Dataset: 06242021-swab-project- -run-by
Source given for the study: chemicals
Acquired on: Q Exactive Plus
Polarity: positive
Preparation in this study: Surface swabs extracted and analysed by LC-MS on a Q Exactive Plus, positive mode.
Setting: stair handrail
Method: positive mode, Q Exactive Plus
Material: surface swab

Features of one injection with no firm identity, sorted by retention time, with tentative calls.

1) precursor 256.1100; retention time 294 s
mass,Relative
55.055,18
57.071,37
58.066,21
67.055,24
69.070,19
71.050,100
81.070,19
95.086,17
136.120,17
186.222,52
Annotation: Fragments with one fitting formula: 81.070 C6H9+. Formula: undetermined. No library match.

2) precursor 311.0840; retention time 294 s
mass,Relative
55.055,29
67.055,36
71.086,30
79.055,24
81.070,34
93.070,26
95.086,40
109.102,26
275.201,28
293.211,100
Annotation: Fragments with one fitting formula: 109.102 C8H13+, 95.086 C7H11+, 93.070 C7H9+. Formula: undetermined. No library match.

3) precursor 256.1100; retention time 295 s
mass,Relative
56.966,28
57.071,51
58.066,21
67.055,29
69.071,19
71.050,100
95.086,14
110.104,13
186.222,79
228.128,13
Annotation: Best ion formula, uncertain: C13H19ClNO2+. This spectrum alone may not be enough to confirm it. Confidence 0.57.
Candidates for C13H18ClNO2 [M+H]+, with the chance of each: Radafaxine, CC1NC(C)(C)COC1(O)c1cccc(Cl)c1 14%; hydroxybupropion, CC(NC(C)(C)CO)C(=O)c1cccc(Cl)c1 3%; none of these 83%
Fragment ions: 95.086 C7H11+ (loss of C6H8ClNO2); 71.050 C4H7O+ (loss of C9H12ClNO); 69.071 C5H9+ (loss of C8H10ClNO2); 67.055 C5H7+ (loss of C8H12ClNO2); 58.066 C3H8N+ (loss of C10H11ClO2); 57.071 C4H9+ (loss of C9H10ClNO2)

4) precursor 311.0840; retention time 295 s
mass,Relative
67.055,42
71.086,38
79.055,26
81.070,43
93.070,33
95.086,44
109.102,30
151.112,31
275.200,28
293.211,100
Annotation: Fragments with one fitting formula: 109.102 C8H13+, 95.086 C7H11+, 93.070 C7H9+. Formula: undetermined. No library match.

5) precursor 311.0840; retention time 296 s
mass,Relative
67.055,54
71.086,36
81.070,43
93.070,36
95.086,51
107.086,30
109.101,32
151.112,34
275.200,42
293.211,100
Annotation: Fragments with one fitting formula: 109.101 C8H13+, 107.086 C8H11+, 95.086 C7H11+, 93.070 C7H9+, 81.070 C6H9+. Formula: undetermined. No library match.

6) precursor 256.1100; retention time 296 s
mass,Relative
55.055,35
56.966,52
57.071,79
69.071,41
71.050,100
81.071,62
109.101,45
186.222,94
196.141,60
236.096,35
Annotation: Fragments with one fitting formula: 109.101 C8H13+. Formula: undetermined. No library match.

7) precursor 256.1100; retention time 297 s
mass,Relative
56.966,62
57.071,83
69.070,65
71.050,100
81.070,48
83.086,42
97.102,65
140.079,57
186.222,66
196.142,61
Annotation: Best ion formula, uncertain: C13H19ClNO2+. This spectrum alone may not be enough to confirm it. Confidence 0.50.
Fragment ions: 97.102 C7H13+ (loss of C6H6ClNO2); 83.086 C6H11+ (loss of C7H8ClNO2); 81.070 C6H9+ (loss of C7H10ClNO2); 71.050 C4H7O+ (loss of C9H12ClNO); 69.070 C5H9+ (loss of C8H10ClNO2); 57.071 C4H9+ (loss of C9H10ClNO2)

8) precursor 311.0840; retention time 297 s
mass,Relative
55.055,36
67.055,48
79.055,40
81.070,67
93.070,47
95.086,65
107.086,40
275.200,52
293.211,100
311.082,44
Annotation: Fragments with one fitting formula: 107.086 C8H11+, 95.086 C7H11+, 93.070 C7H9+, 79.055 C6H7+. Formula: undetermined. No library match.
